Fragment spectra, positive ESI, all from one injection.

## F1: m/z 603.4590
strong (>30%): 319.1865 [C17H28NaO4+]
medium (5-30%): 320.1914 365.1343 603.4589 [C35H64NaO6+ (precursor)]
Interpretation: Ion formula probably C35H64NaO6+. RT = 11.1 min.
Candidates for C35H64O6 [M+Na]+, with the chance of each: Longifolicin, CCCCCCCCCCCCCCC(O)C1CCC(C(O)CCC(O)CCCCCCCC2=CC(C)OC2=O)O1, p=4%; Murisolin, CCCCCCCCCCCCC(O)C1CCC(C(O)CCCCCCCCCCC(O)CC2=CC(C)OC2=O)O1, p=4%; Corossoline, CCCCCCCCCCCCC(O)C1CCC(C(O)CCCCC(O)CCCCCCCC2=CC(C)OC2=O)O1, p=3%; other, p=89%

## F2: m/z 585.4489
strong (>30%): 301.1795 [C19H25O3+] 585.4438 [C37H61O5+ (precursor)]
medium (5-30%): 121.0698 167.1230 275.1681 282.2904 283.2646 299.1621 [C19H23O3+] 302.1784 583.4631
Interpretation: Ion formula probably C37H61O5+. RT = 11.1 min

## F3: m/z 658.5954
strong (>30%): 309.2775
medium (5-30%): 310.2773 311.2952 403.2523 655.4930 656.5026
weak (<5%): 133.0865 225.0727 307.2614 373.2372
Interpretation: Formula candidates: C39H80NO6+ (31% of fragment height). RT = 11.1 min

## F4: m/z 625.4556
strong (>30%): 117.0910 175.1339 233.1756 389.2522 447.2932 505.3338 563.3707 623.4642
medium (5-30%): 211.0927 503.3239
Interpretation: Low-mass fragments fit 117.0910 C6H13O2+. RT = 11.1 min

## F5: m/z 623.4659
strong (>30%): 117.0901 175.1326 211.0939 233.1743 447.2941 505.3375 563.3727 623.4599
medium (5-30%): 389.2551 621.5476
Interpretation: Unknown. RT = 11.1 min

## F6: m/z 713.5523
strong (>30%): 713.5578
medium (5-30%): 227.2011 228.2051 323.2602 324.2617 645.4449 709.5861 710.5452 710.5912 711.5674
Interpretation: Unknown. RT = 11.1 min

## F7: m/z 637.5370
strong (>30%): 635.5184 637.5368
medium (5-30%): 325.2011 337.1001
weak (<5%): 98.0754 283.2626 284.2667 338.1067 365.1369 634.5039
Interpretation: Ion formula probably C39H73O6+. A better scan would help confirm this. RT = 11.1 min

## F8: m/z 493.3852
strong (>30%): 381.2607 [C20H38NaO5+] 493.3859 [C28H54NaO5+ (precursor)]
medium (5-30%): 223.1247 269.1349 [C12H22NaO5+] 382.2583
weak (<5%): 89.0619
Interpretation: C28H54NaO5+; most likely C28H54O5 as [M+Na]+. No structure assigned. RT = 11.2 min.
Candidates for C28H54O5 [M+Na]+, with the chance of each: 2-ethylhexyl 6-[6-(2-ethylhexoxy)-6-oxohexoxy]hexanoate, CCCCC(CC)COC(=O)CCCCCOCCCCCC(=O)OCC(CC)CCCC, p=21%; CCCCC(CC)COC(=O)CC(OCC(CC)CCCC)C(=O)OCC(CC)CCCC (in silico), p=3%; other, p=76%

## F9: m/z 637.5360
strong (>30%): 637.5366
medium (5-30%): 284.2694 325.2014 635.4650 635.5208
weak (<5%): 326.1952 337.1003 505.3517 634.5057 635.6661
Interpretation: Ion formula probably C39H73O6+. A better scan would help confirm this. RT = 11.2 min

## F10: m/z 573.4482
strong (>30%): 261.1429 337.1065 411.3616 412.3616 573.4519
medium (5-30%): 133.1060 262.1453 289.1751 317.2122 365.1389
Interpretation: Composition C36H61O5+; not identified further. A better scan would help confirm this. Much of the strong signal is not assigned to this ion. RT = 11.2 min

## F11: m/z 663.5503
strong (>30%): 227.1989 [C14H27O2+] 661.4605 663.5509 [C41H75O6+ (precursor)]
medium (5-30%): 225.0746 [C11H13O5+] 228.2018 310.2834 311.2999 325.2013 [C18H29O5+] 601.4464 660.5085
Interpretation: Ion formula probably C41H75O6+. A better scan would help confirm this. RT = 11.2 min

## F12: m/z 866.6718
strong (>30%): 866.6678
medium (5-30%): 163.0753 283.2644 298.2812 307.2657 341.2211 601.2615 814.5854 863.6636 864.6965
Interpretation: Ion formula probably C48H93NNaO10+. Another ion of the same compound would help confirm this. RT = 11.2 min

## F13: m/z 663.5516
strong (>30%): 227.1989 [C14H27O2+] 663.5515 [C41H75O6+ (precursor)]
medium (5-30%): 228.2003 311.2926 [C20H39O2+] 365.1343 660.4706 661.4633
weak (<5%): 225.0733 310.2793 312.2943
Interpretation: Ion formula probably C41H75O6+. A better scan would help confirm this. RT = 11.2 min

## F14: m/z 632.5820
strong (>30%): 283.2614 [C18H35O2+]
medium (5-30%): 284.2679 307.2607 [C20H35O2+] 629.0959 629.4244 629.7620
Interpretation: Ion formula probably C37H78NO6+. RT = 11.3 min.
Candidates for C37H74O6 [M+NH4]+, with the chance of each: CCCCCCCCCCCCCCCC(=O)OCCOCCOCCOCCOCCCCCCCCCCCCC, p=49%; other, p=51%

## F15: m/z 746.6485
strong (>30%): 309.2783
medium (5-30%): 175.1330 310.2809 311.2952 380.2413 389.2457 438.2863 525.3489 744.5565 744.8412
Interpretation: Formula candidates: C43H88NO8+ (38% of fragment height). RT = 11.3 min

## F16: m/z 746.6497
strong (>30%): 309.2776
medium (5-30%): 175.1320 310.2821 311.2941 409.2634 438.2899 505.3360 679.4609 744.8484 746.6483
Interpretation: Formula candidates: C43H88NO8+ (33% of fragment height). RT = 11.3 min

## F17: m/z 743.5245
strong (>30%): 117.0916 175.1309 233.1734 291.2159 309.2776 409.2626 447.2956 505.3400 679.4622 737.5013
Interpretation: Unassigned. RT = 11.3 min

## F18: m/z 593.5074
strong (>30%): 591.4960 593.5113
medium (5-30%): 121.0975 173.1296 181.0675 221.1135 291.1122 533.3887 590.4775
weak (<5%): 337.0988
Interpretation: Ion formula probably C35H70NaO5+. Another ion of the same compound would help confirm this. RT = 11.3 min

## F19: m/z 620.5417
strong (>30%): 227.1990 [C14H27O2+]
medium (5-30%): 211.0995 228.2049 255.2267 307.1835 447.2945
weak (<5%): 175.1330 [C9H19O3+] 239.1458 438.2878 505.3330
Interpretation: Tentatively CCCCCCCCCCCCCOCCOCCOCCOCCOCCOC(=O)CCCCCCCCCCC or a related isomer (C35H70O7, [M+NH4]+). A better scan would help confirm this. RT = 11.3 min.
Candidates for C35H70O7 [M+NH4]+, with the chance of each: CCCCCCCCCCCCCOCCOCCOCCOCCOCCOC(=O)CCCCCCCCCCC, p=54%; other, p=46%

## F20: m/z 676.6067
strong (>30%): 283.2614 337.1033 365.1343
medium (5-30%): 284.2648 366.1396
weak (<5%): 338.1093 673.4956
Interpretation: Likely CCCCCCCCCCCCCCCC(=O)OCCOCCOCCOCCOCCOCCCCCCCCCCCCC or a close isomer (C39H78O7, [M+NH4]+). RT = 11.4 min

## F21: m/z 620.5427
strong (>30%): 227.1998 [C14H27O2+]
medium (5-30%): 228.2027 307.1854
Interpretation: Tentatively CCCCCCCCCCCCCOCCOCCOCCOCCOCCOC(=O)CCCCCCCCCCC or a related isomer (C35H70O7, [M+NH4]+). RT = 11.4 min.
Candidates for C35H70O7 [M+NH4]+, with the chance of each: CCCCCCCCCCCCCOCCOCCOCCOCCOCCOC(=O)CCCCCCCCCCC, p=55%; other, p=45%

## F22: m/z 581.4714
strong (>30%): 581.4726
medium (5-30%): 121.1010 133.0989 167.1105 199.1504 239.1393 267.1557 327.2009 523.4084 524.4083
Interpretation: Low-mass fragments fit 121.1010 C9H13+. RT = 11.4 min

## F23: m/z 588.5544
strong (>30%): 283.2611 [C18H35O2+]
medium (5-30%): 284.2600 301.1779 302.1824 303.1911 307.2646 337.1012 395.3634 585.4702 585.5237
Interpretation: C35H74NO5+; most likely C35H70O5 as [M+NH4]+. No structure assigned. A better scan would help confirm this. RT = 11.4 min.
Candidates for C35H70O5 [M+NH4]+, with the chance of each: 2-[2-(2-tridecoxyethoxy)ethoxy]ethyl hexadecanoate, CCCCCCCCCCCCCCCC(=O)OCCOCCOCCOCCCCCCCCCCCCC, p=42%; other, p=58%

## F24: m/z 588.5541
strong (>30%): 283.2613 [C18H35O2+]
medium (5-30%): 119.0885 276.1643 284.2731 301.2850 303.1923 307.2592 308.2671 309.2750 586.4510
Interpretation: C35H74NO5+; most likely C35H70O5 as [M+NH4]+. No structure assigned. A better scan would help confirm this. RT = 11.4 min.
Candidates for C35H70O5 [M+NH4]+, with the chance of each: 2-[2-(2-tridecoxyethoxy)ethoxy]ethyl hexadecanoate, CCCCCCCCCCCCCCCC(=O)OCCOCCOCCOCCCCCCCCCCCCC, p=42%; other, p=58%

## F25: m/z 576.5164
strong (>30%): 227.1991 [C14H27O2+]
medium (5-30%): 228.2041 255.2333 319.2156 321.2384 322.2415 337.1015 338.1035 365.1298 574.4793
Interpretation: C33H70NO6+; most likely C33H66O6 as [M+NH4]+. No structure assigned. A better scan would help confirm this. RT = 11.4 min.
Candidates for C33H66O6 [M+NH4]+, with the chance of each: 2-[2-[2-(2-tridecoxyethoxy)ethoxy]ethoxy]ethyl dodecanoate, CCCCCCCCCCCCCOCCOCCOCCOCCOC(=O)CCCCCCCCCCC, p=39%; other, p=61%

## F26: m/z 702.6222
strong (>30%): 309.2777 [C20H37O2+]
medium (5-30%): 310.2802 311.2893 365.1315
Interpretation: Ion formula probably C41H84NO7+. RT = 11.4 min

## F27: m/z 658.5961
strong (>30%): 309.2772 [C20H37O2+]
medium (5-30%): 310.2805 311.2986
Interpretation: Ion formula probably C39H80NO6+. RT = 11.4 min.
Candidates for C39H76O6 [M+NH4]+, with the chance of each: CCCCCCCCC=CCCCCCCCC(=O)OCCOCCOCCOCCOCCCCCCCCCCCCC (in silico), p=15%; other, p=85%

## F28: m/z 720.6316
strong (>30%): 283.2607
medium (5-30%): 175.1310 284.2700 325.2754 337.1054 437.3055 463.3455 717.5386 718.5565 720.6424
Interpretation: Ion formula probably C41H86NO8+. A better scan would help confirm this. RT = 11.5 min

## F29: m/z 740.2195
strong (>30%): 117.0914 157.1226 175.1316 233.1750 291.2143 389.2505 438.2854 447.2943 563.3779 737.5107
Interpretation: Low-mass fragments fit 157.1226 C9H17O2+, 117.0914 C6H13O2+. RT = 11.5 min

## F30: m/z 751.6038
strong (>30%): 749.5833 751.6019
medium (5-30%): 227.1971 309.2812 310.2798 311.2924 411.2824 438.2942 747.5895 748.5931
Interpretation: Unassigned. RT = 11.5 min

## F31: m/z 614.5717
strong (>30%): 309.2770 [C20H37O2+]
medium (5-30%): 133.0977 283.2680 299.1591 300.1788 305.1707 310.2781 311.2811 327.1876 611.4566
Interpretation: Ion formula probably C37H76NO5+. RT = 11.6 min

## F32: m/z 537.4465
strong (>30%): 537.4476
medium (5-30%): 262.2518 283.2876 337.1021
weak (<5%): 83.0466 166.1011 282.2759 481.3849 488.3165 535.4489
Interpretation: Composition C31H62NaO5+; not identified further. Another ion of the same compound would help confirm this. RT = 11.6 min

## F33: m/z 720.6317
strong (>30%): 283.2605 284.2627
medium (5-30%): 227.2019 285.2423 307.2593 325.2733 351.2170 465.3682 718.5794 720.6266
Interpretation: Ion formula probably C41H86NO8+. A better scan would help confirm this. RT = 11.6 min

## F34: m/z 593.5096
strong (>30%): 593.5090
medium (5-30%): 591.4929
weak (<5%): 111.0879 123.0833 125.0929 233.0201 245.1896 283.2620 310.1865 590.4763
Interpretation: Ion formula probably C35H70NaO5+. Another ion of the same compound would help confirm this. RT = 11.6 min

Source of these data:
Sample origin: Homo sapiens
Mass spectrometer: maXis
Study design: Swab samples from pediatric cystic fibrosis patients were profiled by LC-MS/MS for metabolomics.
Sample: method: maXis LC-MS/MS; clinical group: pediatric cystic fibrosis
Title: Pediatric CF samples
Keywords: Cystic fibrosis, pediatric
Repository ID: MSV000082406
